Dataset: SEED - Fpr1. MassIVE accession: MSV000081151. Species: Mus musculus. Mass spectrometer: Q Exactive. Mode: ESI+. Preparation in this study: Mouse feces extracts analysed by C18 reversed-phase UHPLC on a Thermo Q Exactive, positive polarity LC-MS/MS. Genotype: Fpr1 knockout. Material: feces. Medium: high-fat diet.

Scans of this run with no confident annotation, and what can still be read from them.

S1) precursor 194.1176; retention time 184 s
# S (>20%)
135.0441 [C8H7O2+ loss of C3H9N] 194.1177 [C11H16NO2+ (precursor)]
# M (5-20%)
58.0656 [C3H8N+ loss of C8H8O2]
# W (<5%)
107.0491 [C7H7O+ loss of C4H9NO] 111.9686 136.0473 139.1121 [C9H15O+ loss of C2HNO] 149.0960 167.1068 [C10H15O2+ loss of HCN] 170.9732
Tentatively (4-carboxyphenyl)methyl-trimethylazanium, C[N+](C)(C)Cc1ccc(C(=O)O)cc1 (C11H16NO2, [M]+).
Candidates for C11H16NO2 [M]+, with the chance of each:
- (4-carboxyphenyl)methyl-trimethylazanium, C[N+](C)(C)Cc1ccc(C(=O)O)cc1 (56%)
- (3-carboxyphenyl)methyl-trimethylazanium, C[N+](C)(C)Cc1cccc(C(=O)O)c1 (6%)
- other (38%)

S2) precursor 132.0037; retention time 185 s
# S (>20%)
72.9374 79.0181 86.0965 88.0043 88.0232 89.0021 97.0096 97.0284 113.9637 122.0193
No confident match or formula.

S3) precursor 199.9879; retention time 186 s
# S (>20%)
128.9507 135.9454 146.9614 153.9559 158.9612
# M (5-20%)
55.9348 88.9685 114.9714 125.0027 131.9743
Likely inorganic or metal-containing ion.

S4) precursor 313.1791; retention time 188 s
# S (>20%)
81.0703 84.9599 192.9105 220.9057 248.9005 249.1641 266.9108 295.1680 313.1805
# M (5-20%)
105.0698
Losses from the precursor: H2O to 295.1680, CH2O2 + H2O to 249.1641. Fragments with one fitting formula: 105.0698 C8H9+, 81.0703 C6H9+.

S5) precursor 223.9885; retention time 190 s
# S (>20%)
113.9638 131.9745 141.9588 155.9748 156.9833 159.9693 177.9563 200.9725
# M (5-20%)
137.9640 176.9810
Likely inorganic or metal-containing ion.

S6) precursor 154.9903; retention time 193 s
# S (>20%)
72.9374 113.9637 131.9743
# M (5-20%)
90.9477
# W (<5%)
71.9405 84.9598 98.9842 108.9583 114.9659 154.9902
Likely inorganic or metal-containing ion.

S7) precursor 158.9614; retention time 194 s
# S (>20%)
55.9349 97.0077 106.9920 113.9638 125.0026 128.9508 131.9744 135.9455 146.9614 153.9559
Likely inorganic or metal-containing ion.

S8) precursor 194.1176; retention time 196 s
# S (>20%)
135.0441 [C8H7O2+ loss of C3H9N] 194.1176 [C11H16NO2+ (precursor)]
# M (5-20%)
58.0656 [C3H8N+ loss of C8H8O2]
# W (<5%)
107.0494 [C7H7O+ loss of C4H9NO] 109.9588 111.9683 112.9668 136.0475 148.0758 [C9H10NO+ loss of C2H6O] 170.9730
Tentatively (4-carboxyphenyl)methyl-trimethylazanium, C[N+](C)(C)Cc1ccc(C(=O)O)cc1 (C11H16NO2, [M]+).
Candidates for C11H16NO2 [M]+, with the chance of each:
- (4-carboxyphenyl)methyl-trimethylazanium, C[N+](C)(C)Cc1ccc(C(=O)O)cc1 (57%)
- (3-carboxyphenyl)methyl-trimethylazanium, C[N+](C)(C)Cc1cccc(C(=O)O)c1 (6%)
- other (37%)

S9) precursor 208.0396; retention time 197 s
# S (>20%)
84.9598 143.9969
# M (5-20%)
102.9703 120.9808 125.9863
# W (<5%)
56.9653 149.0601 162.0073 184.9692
Probably not a sample metabolite as such: calcium adduct ion, CaC7H10N3O2+.

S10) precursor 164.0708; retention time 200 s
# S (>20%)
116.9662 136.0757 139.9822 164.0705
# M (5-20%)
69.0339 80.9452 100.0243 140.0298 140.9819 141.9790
Composition C9H10NO2+; not identified further. This ion alone may not settle the call. Some main peaks are unassigned, so the spectrum may be mixed.

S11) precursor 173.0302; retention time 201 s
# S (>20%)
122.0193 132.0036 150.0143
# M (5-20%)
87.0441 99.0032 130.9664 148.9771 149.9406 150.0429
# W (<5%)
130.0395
Likely inorganic or metal-containing ion. This scan alone may not settle the call.

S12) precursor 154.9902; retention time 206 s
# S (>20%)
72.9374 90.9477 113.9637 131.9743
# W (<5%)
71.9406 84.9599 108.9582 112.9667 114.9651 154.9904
Likely inorganic or metal-containing ion.

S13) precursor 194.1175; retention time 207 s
# S (>20%)
135.0440 [C8H7O2+ loss of C3H9N] 194.1175 [C11H16NO2+ (precursor)]
# M (5-20%)
58.0656 [C3H8N+ loss of C8H8O2]
# W (<5%)
89.0599 107.0492 [C7H7O+ loss of C4H9NO] 109.9586 111.9684 112.9667 136.0475 138.0663
Tentatively (4-carboxyphenyl)methyl-trimethylazanium, C[N+](C)(C)Cc1ccc(C(=O)O)cc1 (C11H16NO2, [M]+).
Candidates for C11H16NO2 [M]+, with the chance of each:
- (4-carboxyphenyl)methyl-trimethylazanium, C[N+](C)(C)Cc1ccc(C(=O)O)cc1 (58%)
- (3-carboxyphenyl)methyl-trimethylazanium, C[N+](C)(C)Cc1cccc(C(=O)O)c1 (6%)
- other (36%)

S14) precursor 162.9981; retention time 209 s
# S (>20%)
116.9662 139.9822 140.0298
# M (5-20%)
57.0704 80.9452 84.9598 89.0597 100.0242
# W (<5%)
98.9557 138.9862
Likely inorganic or metal-containing ion.

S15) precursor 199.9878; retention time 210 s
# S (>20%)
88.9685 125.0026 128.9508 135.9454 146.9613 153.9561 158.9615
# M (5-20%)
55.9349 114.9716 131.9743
Likely inorganic or metal-containing ion.

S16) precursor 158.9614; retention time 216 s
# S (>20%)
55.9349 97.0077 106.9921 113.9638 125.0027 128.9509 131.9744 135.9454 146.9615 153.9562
Likely inorganic or metal-containing ion.

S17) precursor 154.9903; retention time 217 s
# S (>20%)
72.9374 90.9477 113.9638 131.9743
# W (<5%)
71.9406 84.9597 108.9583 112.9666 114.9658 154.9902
Likely inorganic or metal-containing ion.

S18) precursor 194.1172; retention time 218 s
# S (>20%)
135.0441 [C8H7O2+ loss of C3H9N] 194.1176 [C11H16NO2+ (precursor)]
# M (5-20%)
58.0656 [C3H8N+ loss of C8H8O2]
# W (<5%)
107.0490 109.9588 111.9683 112.9670 136.0478 148.0757 [C9H10NO+ loss of C2H6O] 170.9727
Tentatively (4-carboxyphenyl)methyl-trimethylazanium, C[N+](C)(C)Cc1ccc(C(=O)O)cc1 (C11H16NO2, [M]+).
Candidates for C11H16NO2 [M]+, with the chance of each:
- (4-carboxyphenyl)methyl-trimethylazanium, C[N+](C)(C)Cc1ccc(C(=O)O)cc1 (56%)
- (3-carboxyphenyl)methyl-trimethylazanium, C[N+](C)(C)Cc1cccc(C(=O)O)c1 (6%)
- other (38%)

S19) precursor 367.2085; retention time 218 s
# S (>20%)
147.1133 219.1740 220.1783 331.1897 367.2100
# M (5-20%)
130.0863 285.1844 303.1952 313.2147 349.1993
Tentative composition C18H32NaO6+. This scan alone may not settle the call.

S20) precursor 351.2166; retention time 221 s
# S (>20%)
81.0702 [C6H9+] 226.0535 241.1589 [C17H21O+ loss of C3H10O4] 269.1906 [C19H25O+ loss of CH6O4] 287.1646 [C18H23O3+ loss of C2H8O2] 297.1845 [C20H25O2+ loss of 3 H2O] 315.1955 [C20H27O3+ loss of 2 H2O] 333.1741 333.2069 [C20H29O4+ loss of H2O] 351.2167 [C20H31O5+ (precursor)]
Ion C20H31O5+, likely [M+H]+ of C20H30O5; structure open.

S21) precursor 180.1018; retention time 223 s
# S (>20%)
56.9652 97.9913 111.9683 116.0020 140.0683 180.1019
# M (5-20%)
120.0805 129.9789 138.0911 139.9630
Composition C10H14NO2+; not identified further. This scan alone may not settle the call. Some main peaks are unassigned, so the spectrum may be mixed.

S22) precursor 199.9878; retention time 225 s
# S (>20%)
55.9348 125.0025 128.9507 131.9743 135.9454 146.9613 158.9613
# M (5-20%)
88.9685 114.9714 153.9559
Likely inorganic or metal-containing ion.

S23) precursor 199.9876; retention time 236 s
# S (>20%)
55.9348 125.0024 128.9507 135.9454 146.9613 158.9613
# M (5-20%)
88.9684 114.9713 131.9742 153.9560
Likely inorganic or metal-containing ion.

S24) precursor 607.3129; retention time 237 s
# S (>20%)
180.1018 [C10H14NO2+] 301.1535 [C17H21N2O3+] 303.1693 [C17H23N2O3+]
# M (5-20%)
124.0755 [C7H10NO+] 140.0683 181.1051 257.1638 [C16H21N2O+] 482.2281 [C26H32N3O6+ loss of C7H11NO]
# W (<5%)
251.1532 315.1333
Ion C33H43N4O7+, likely [M+H]+ of C33H42N4O7; structure open.

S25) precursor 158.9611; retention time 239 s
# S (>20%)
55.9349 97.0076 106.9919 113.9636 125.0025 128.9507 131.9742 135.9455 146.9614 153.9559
Likely inorganic or metal-containing ion.

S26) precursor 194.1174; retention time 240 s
# S (>20%)
135.0440 [C8H7O2+ loss of C3H9N] 194.1175 [C11H16NO2+ (precursor)]
# M (5-20%)
58.0656 [C3H8N+ loss of C8H8O2]
# W (<5%)
89.0598 107.0490 [C7H7O+ loss of C4H9NO] 109.9586 111.9685 112.9666 116.9675 136.0472
Tentatively (4-carboxyphenyl)methyl-trimethylazanium, C[N+](C)(C)Cc1ccc(C(=O)O)cc1 (C11H16NO2, [M]+).
Candidates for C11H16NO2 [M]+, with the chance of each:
- (4-carboxyphenyl)methyl-trimethylazanium, C[N+](C)(C)Cc1ccc(C(=O)O)cc1 (57%)
- (3-carboxyphenyl)methyl-trimethylazanium, C[N+](C)(C)Cc1cccc(C(=O)O)c1 (6%)
- other (37%)

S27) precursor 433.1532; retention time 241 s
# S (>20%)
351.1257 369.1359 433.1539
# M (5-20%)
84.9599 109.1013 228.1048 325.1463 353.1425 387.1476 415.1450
Ranked ion formulas (unconfirmed): C17H31ClN2NaO5S+ (score 0.11, explains 93%). Losses from the precursor: CH2O2 to 387.1476. Fragments with one fitting formula: 109.1013 C8H13+.

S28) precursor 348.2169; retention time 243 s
# S (>20%)
267.1740 [C19H23O+ loss of CH7NO3] 283.1696 [C19H23O2+ loss of CH7NO2] 285.1842 [C19H25O2+ loss of CH5NO2] 303.1947 [C19H27O3+ loss of CH3NO] 331.1891 [C20H27O4+ loss of NH3]
# M (5-20%)
81.0699 [C6H9+] 107.0855 [C8H11+] 109.1011 [C8H13+] 313.1785 325.0719
Composition C20H30NO4+; not identified further. This scan alone may not settle the call.

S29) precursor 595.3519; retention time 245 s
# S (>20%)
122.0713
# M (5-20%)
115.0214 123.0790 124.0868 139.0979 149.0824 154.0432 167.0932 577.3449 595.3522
Fragments with one fitting formula: 149.0824 C7H9N4+, 139.0979 C6H11N4+, 124.0868 C6H10N3+, 122.0713 C6H8N3+.

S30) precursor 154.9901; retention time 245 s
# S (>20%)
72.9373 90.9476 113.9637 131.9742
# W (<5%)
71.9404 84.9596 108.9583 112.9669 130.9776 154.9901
Likely inorganic or metal-containing ion.
